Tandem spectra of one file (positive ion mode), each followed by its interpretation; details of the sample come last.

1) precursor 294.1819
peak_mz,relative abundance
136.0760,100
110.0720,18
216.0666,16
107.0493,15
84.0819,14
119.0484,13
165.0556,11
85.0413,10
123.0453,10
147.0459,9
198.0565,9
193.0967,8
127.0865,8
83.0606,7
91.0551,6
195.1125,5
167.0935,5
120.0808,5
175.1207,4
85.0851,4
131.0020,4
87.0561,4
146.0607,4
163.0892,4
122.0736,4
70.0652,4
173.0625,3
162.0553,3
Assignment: Likely formula C15H23N3O3 ([M+H]+, ion C15H24N3O3+). This scan alone may not settle the call. Elutes at 37 s.
Ranked candidates for C15H23N3O3 [M+H]+: 0.13 Lysylphenylalanine, NCCCCC(N)C(=O)NC(Cc1ccccc1)C(=O)O; 0.05 phenylalanyllysine, NCCCCC(NC(=O)C(N)Cc1ccccc1)C(=O)O; 0.82 not listed

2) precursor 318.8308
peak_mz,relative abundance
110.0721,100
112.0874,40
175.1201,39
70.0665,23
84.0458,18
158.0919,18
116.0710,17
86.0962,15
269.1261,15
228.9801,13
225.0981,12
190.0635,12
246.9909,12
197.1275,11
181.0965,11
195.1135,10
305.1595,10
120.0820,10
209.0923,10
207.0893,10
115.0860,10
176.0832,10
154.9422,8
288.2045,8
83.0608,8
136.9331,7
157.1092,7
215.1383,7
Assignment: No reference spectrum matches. No formula scored well. Low-mass fragments fit 116.0710 C5H10NO2+, 115.0860 C5H11N2O+, 86.0962 C5H12N+, 84.0458 C4H6NO+, 83.0608 C4H7N2+, 70.0665 C4H8N+. Elutes at 40 s.

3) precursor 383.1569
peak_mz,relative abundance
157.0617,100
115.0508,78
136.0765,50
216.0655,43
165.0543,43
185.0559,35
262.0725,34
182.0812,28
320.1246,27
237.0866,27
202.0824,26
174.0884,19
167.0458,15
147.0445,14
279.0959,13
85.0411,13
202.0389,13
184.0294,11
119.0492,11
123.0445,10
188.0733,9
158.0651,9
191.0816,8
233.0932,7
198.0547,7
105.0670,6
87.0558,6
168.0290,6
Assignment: Fragments: 157.0617 C6H9N2O3+, 115.0508 C4H7N2O2+. Tentatively Ser-Asn-Tyr, NC(=O)CC(NC(=O)C(N)CO)C(=O)NC(Cc1ccc(O)cc1)C(=O)O or a related isomer (C16H22N4O7, [M+H]+). Class: Polypeptides. Elutes at 43 s.
Ranked candidates for C16H22N4O7 [M+H]+: 0.70 Ser-Asn-Tyr, NC(=O)CC(NC(=O)C(N)CO)C(=O)NC(Cc1ccc(O)cc1)C(=O)O; 0.30 not listed

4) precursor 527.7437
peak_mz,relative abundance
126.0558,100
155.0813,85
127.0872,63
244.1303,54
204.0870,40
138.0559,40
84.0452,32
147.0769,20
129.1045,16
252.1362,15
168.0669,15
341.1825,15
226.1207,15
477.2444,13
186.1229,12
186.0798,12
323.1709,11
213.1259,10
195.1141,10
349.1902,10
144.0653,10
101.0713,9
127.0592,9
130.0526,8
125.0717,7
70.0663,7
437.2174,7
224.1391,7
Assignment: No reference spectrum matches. No formula scored well. Low-mass fragments fit 168.0669 C8H10NO3+, 101.0713 C4H9N2O+, 84.0452 C4H6NO+, 70.0663 C4H8N+. Elutes at 46 s.

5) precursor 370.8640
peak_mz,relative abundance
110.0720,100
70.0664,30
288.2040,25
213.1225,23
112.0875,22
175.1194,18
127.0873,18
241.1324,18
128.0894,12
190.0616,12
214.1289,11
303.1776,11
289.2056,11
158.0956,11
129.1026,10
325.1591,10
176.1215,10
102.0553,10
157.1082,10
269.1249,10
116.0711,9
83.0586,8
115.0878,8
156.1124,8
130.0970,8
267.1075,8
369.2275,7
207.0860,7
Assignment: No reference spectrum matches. No formula scored well. Low-mass fragments fit 130.0970 C5H12N3O+, 116.0711 C5H10NO2+, 115.0878 C5H11N2O+, 102.0553 C4H8NO2+, 70.0664 C4H8N+. Elutes at 47 s.

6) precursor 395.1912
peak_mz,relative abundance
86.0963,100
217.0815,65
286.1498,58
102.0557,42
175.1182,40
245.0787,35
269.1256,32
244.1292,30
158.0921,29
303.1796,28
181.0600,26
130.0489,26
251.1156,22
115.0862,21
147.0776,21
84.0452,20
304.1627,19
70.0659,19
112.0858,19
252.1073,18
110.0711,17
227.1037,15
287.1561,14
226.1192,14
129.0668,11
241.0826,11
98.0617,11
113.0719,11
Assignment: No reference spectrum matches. No formula scored well. Low-mass fragments fit 115.0862 C5H11N2O+, 113.0719 C5H9N2O+, 102.0557 C4H8NO2+, 98.0617 C5H8NO+, 86.0963 C5H12N+, 84.0452 C4H6NO+, 70.0659 C4H8N+. Elutes at 48 s.

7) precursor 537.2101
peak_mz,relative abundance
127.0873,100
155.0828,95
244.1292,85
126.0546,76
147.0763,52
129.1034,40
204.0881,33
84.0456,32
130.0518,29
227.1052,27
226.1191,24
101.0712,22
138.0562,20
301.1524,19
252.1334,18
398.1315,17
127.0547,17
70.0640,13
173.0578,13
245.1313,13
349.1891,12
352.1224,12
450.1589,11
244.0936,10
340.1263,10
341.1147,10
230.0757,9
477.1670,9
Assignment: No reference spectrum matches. No formula scored well. Low-mass fragments fit 147.0763 C5H11N2O3+, 138.0562 C7H8NO2+, 129.1034 C6H13N2O+, 127.0547 C10H7+, 101.0712 C4H9N2O+, 84.0456 C4H6NO+. Elutes at 48 s.

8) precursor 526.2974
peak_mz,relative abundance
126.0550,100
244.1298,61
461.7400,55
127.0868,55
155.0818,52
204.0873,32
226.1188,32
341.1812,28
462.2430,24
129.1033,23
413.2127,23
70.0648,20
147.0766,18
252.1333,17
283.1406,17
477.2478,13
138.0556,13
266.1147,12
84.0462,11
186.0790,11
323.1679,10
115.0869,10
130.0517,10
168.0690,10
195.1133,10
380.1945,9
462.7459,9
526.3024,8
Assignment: Fragment formulas: 244.1298 C10H18N3O4+, 226.1188 C10H16N3O3+, 204.0873 C8H14NO5+, 129.1033 C6H13N2O+, 127.0868 C6H11N2O+, 126.0550 C6H8NO2+. Likely formula C23H39N7O7 ([M+H]+, ion C23H40N7O7+). Elutes at 48 s.
Ranked candidates for C23H39N7O7 [M+H]+: 0.11 NCCCCC(N)C(=O)NCC(=O)N1CCCC1C(=O)N1CCCC1C(=O)NC(CCC(N)=O)C(=O)O (in silico); 0.05 NCCCCC(NC(=O)C1CCCN1C(=O)CN)C(=O)N1CCCC1C(=O)NC(CCC(N)=O)C(=O)O (in silico); 0.03 NCCCCC(NC(=O)CN)C(=O)N1CCCC1C(=O)N1CCCC1C(=O)NC(CCC(N)=O)C(=O)O (in silico); 0.81 not listed

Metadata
Source: Homo sapiens
MS platform: maXis
Study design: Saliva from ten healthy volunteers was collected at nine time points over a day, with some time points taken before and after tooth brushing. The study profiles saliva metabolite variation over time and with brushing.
Time: time point 8
Material: saliva
Extract: methanol
Data set: SEED - Saliva Metabolomics
MassIVE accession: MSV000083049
